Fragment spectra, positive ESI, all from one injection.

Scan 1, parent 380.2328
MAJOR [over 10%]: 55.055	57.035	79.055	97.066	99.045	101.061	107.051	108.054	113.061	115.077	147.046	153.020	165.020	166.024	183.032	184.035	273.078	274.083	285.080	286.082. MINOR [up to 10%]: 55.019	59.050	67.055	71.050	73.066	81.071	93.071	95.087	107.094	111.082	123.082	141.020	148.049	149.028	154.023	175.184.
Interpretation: Ion formula probably C17H34NO8+. This scan alone may not settle the call. Elutes at 354 s.

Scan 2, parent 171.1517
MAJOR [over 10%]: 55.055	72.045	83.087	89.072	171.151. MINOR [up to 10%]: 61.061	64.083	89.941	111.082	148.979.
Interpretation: Ion C9H19N2O+, likely [M+H]+ of C9H18N2O; structure open. Elutes at 354 s.
Chance of each structure for C9H18N2O [M+H]+: 3-Cyclohexyl-1,1-dimethylurea, CN(C)C(=O)NC1CCCCC1 (0.14) | something else (0.86)

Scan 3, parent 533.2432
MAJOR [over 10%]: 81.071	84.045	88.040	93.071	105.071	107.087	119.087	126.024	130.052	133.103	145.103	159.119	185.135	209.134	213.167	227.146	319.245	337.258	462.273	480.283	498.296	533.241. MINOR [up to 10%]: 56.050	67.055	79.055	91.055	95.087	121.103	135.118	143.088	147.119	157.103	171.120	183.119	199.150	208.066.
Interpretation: Precursor loses C12H20O10 to 209.134. Fragments with one fitting formula: 93.071 C7H9+, 88.040 C3H6NO2+, 84.045 C4H6NO+. Possible markers: 84.045 (glutamate or glutamine fragment). No formula scored well. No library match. Elutes at 355 s.

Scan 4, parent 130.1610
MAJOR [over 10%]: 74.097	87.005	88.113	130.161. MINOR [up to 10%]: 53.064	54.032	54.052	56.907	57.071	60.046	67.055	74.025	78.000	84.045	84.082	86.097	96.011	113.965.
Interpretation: Precursor loses C3H6 to 88.113, C4H8 to 74.097. Ion formula probably C8H20N+. Class: Organonitrogen compounds. This scan alone may not settle the call. Elutes at 355 s.

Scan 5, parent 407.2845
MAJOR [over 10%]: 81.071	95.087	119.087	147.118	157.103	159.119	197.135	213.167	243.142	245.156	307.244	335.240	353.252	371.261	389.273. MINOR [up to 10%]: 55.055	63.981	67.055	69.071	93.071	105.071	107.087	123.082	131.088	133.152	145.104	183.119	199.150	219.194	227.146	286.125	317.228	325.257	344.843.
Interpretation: Precursor loses H2O to 389.273, 2 H2O to 371.261, 3 H2O to 353.252. Likely 3-alpha-7-beta-12-keto, CC(CCC(=O)O)C1CCC2C3C(O)CC4CC(O)CCC4(C)C3CC(=O)C12C (C24H38O5, [M+H]+). Class: Steroids and steroid derivatives. Elutes at 356 s.
Chance of each structure for C24H38O5 [M+H]+: 3-alpha-7-beta-12-keto, CC(CCC(=O)O)C1CCC2C3C(O)CC4CC(O)CCC4(C)C3CC(=O)C12C (0.72) | something else (0.28)

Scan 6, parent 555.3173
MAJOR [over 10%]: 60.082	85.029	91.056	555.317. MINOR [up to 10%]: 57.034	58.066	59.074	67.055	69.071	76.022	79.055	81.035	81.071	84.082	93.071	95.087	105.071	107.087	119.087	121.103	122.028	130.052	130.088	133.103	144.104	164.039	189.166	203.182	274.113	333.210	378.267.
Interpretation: Fragments with one fitting formula: 85.029 C4H5O2+, 67.055 C5H7+, 60.082 C3H10N+. Possible markers: 85.029 (the acylcarnitine marker). No formula scored well. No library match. Elutes at 358 s.

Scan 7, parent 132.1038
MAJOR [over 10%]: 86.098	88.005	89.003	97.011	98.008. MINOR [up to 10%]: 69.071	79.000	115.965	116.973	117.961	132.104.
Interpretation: Precursor loses CH2O2 to 86.098. Ion formula probably C6H14NO2+. This scan alone may not settle the call. Much of the strong signal is not assigned to this ion. Elutes at 358 s.

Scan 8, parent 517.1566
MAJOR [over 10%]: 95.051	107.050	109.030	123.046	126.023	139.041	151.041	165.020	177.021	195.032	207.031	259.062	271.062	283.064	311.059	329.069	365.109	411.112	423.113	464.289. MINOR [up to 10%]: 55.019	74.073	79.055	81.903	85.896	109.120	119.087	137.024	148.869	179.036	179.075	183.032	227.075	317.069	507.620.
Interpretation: Ion C29H25O9+, likely [M+H]+ of C29H24O9; structure open. Elutes at 359 s.
Chance of each structure for C29H24O9 [M+H]+: O=C1c2c(O)c(Cc3ccc(O)cc3)c(O)c(Cc3ccc(O)cc3)c2OC(c2ccc(O)c(O)c2)C1O (0.47) | something else (0.53)

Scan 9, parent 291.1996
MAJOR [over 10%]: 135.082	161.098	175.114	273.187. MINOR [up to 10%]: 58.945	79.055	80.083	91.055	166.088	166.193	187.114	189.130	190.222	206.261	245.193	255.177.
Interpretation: Precursor loses H2O to 273.187. Ion formula probably C18H27O3+. This scan alone may not settle the call. Elutes at 360 s.

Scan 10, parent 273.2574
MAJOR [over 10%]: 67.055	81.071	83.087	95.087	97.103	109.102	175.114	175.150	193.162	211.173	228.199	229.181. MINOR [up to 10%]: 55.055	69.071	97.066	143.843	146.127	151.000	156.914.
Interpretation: Precursor loses C2H7N to 228.199. Ion formula probably C15H33N2O2+. This scan alone may not settle the call. Elutes at 360 s.

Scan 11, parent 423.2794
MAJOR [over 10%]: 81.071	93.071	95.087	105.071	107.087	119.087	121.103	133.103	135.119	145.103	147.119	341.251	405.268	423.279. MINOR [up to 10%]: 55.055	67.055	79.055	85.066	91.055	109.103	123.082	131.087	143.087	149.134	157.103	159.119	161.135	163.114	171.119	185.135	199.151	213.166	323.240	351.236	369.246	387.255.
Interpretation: Precursor loses H2O to 405.268. Ion formula probably C24H39O6+. Another ion of the same compound would help confirm this. Elutes at 361 s.

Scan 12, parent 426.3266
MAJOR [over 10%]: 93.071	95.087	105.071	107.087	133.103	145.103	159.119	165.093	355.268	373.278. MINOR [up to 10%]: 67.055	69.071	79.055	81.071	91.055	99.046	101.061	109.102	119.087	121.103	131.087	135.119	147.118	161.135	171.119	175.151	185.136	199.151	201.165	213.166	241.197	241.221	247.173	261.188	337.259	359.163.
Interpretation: Tentatively cholic acid, CC(CCC(=O)O)C1CCC2C3C(O)CC4CC(O)CCC4(C)C3CC(O)C12C (C24H40O5, [M+NH4]+). Class: Steroids and steroid derivatives. Elutes at 361 s.
Chance of each structure for C24H40O5 [M+NH4]+: cholic acid, CC(CCC(=O)O)C1CCC2C3C(O)CC4CC(O)CCC4(C)C3CC(O)C12C (0.55) | Muricholic acid, CC(CCC(=O)O)C1CCC2C3C(O)C(O)C4CC(O)CCC4(C)C3CCC12C (0.07) | something else (0.38)

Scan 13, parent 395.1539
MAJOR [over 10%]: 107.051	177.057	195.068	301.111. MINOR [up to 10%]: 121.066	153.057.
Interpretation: Ion formula probably C23H23O6+. This scan alone may not settle the call. Elutes at 362 s.
Chance of each structure for C23H22O6 [M+H]+: COc1cc(O)c(Cc2ccccc2O)c(O)c1C(=O)CCc1ccc(O)cc1 (0.32) | something else (0.68)

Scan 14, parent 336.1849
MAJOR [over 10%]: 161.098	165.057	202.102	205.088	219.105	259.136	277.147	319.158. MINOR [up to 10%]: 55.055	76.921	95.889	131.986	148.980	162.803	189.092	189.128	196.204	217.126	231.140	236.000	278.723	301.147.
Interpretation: Precursor loses NH3 to 319.158. Fragments with one fitting formula: 55.055 C4H7+. Formula candidates: C15H30NO5S+ (score 0.85, explains 87%). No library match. Elutes at 362 s.

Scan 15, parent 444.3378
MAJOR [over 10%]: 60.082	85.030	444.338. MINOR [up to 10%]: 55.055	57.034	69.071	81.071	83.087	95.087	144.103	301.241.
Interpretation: Ion formula probably C24H46NO6+. Another ion of the same compound would help confirm this. Elutes at 363 s.

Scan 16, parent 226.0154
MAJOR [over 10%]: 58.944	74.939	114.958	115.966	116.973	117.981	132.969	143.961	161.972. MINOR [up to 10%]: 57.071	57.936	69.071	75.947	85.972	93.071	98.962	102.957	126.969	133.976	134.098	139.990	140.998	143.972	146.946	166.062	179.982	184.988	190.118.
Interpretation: Reads as inorganic or metal-containing ion. Elutes at 363 s.

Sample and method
Sample origin: Mus musculus
Mass spectrometer: Q Exactive
Dataset: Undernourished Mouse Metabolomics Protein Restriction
